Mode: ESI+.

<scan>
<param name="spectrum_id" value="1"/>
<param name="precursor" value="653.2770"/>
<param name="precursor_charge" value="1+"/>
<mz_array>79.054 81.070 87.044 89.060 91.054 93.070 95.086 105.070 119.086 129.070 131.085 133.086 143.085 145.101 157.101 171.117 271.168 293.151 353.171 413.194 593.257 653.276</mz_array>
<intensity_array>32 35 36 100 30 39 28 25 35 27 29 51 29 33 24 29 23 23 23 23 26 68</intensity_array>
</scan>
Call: Formula candidates: C27H45N2O16+ (100% of fragment height); C25H50O17P+ (100% of fragment height); C32H45O14+ (96% of fragment height). Precursor loses C2H4O2 to 593.257. Small ions: 145.101 C11H13+, 119.086 C9H11+, 93.070 C7H9+, 91.054 C7H7+, 89.060 C4H9O2+, 87.044 C4H7O2+, 81.070 C6H9+, 79.054 C6H7+. Possible markers: 91.054 (benzyl or tropylium), 89.060 (polyethylene glycol unit). It comes off at 334 s.

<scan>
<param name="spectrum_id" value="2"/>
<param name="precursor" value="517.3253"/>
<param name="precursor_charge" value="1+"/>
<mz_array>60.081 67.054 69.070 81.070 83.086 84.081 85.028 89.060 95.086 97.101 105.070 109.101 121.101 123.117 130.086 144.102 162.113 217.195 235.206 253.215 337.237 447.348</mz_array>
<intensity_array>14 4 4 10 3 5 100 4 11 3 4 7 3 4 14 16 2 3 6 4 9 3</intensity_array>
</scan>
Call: Formula candidates: C29H45N2O6+ (100% of fragment height). Small ions: 144.102 C7H14NO2+, 130.086 C6H12NO2+, 109.101 C8H13+, 95.086 C7H11+, 85.028 C4H5O2+, 81.070 C6H9+, 60.081 C3H10N+. Possible markers: 85.028 (the acylcarnitine marker). It comes off at 334 s.

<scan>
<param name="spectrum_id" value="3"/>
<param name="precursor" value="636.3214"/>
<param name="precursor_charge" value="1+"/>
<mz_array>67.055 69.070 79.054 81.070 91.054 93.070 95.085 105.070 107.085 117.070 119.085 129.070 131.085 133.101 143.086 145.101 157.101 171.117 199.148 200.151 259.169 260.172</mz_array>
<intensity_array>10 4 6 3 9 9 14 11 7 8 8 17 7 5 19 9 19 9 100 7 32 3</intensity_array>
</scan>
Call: Formula candidates: C29H50NO14+ (96% of fragment height). If right, neutral C29H46O14, [M+NH4]+. Small ions: 157.101 C12H13+, 145.101 C11H13+, 143.086 C11H11+, 129.070 C10H9+, 105.070 C8H9+, 95.085 C7H11+, 91.054 C7H7+, 67.055 C5H7+. It comes off at 333 s.

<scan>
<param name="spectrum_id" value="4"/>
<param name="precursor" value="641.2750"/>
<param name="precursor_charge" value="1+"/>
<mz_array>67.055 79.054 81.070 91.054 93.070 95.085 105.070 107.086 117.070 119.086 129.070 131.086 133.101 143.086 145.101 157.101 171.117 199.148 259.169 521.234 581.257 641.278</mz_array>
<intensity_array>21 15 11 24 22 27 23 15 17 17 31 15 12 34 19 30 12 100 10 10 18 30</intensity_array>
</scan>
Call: Formula candidates: C26H45N2O16+ (100% of fragment height); C38H41O9+ (95% of fragment height). Precursor loses C2H4O2 to 581.257. Small ions: 157.101 C12H13+, 143.086 C11H11+, 129.070 C10H9+, 105.070 C8H9+, 95.085 C7H11+, 93.070 C7H9+, 91.054 C7H7+, 67.055 C5H7+. Possible markers: 91.054 (benzyl or tropylium). It comes off at 332 s.

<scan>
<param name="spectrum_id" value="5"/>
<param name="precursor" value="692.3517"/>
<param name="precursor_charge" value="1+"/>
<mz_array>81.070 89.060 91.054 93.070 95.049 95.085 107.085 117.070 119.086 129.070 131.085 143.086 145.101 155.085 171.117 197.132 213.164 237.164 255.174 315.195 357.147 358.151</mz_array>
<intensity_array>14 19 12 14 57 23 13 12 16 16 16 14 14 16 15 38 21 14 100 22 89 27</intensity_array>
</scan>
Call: Small ions: 171.117 C13H15+, 155.085 C12H11+, 131.085 C10H11+, 129.070 C10H9+, 119.086 C9H11+, 95.085 C7H11+, 95.049 C6H7O+, 89.060 C4H9O2+. Possible markers: 89.060 (polyethylene glycol unit). It comes off at 331 s.

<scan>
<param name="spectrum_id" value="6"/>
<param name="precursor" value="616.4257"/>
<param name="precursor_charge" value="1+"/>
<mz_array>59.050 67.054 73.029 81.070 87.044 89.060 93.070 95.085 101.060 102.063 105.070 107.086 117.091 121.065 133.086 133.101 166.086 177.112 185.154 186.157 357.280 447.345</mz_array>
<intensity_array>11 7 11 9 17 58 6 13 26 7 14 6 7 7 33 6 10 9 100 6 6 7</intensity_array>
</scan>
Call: Tentatively CCCCCCCCC(=O)OCCOCCOCCOCCOCCOCCOCCOCCOCCOCCO (C29H58O12, [M+NH4]+). It comes off at 336 s.
Chance of each structure for C29H58O12 [M+NH4]+: CCCCCCCCC(=O)OCCOCCOCCOCCOCCOCCOCCOCCOCCOCCO: 0.56; none of these: 0.44

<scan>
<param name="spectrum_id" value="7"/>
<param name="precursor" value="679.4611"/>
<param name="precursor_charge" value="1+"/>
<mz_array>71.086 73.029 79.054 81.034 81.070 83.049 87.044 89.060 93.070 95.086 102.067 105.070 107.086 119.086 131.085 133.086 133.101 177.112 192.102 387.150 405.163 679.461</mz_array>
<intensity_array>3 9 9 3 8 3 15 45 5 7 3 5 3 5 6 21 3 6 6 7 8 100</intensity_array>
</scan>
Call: Tentatively PPG (11), CC(O)COC(C)COC(C)COC(C)COC(C)COC(C)COC(C)COC(C)COC(C)COC(C)COC(C)CO (C33H68O12, [M+Na]+). This ion alone may not settle the call. It comes off at 331 s.

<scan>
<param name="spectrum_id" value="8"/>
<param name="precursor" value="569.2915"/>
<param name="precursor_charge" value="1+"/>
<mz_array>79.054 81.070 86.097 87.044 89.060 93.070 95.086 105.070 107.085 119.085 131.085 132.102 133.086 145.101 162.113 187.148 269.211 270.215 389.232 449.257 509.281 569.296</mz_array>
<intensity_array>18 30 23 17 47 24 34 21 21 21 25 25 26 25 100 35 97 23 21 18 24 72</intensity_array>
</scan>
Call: Small ions: 162.113 C7H16NO3+, 145.101 C11H13+, 132.102 C6H14NO2+, 131.085 C10H11+, 95.086 C7H11+, 93.070 C7H9+, 89.060 C4H9O2+, 81.070 C6H9+. Possible markers: 89.060 (polyethylene glycol unit). It comes off at 336 s.

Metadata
Organism or sample type: Homo sapiens
MS platform: Q Exactive
Study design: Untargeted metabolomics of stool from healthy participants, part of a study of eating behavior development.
Material: stool
Extract: ethanol-water (9:1)
Method: C18 RP-UHPLC, Q Exactive, positive mode
Clinical group: healthy
Data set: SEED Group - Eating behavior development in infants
Tags: Metabolomics
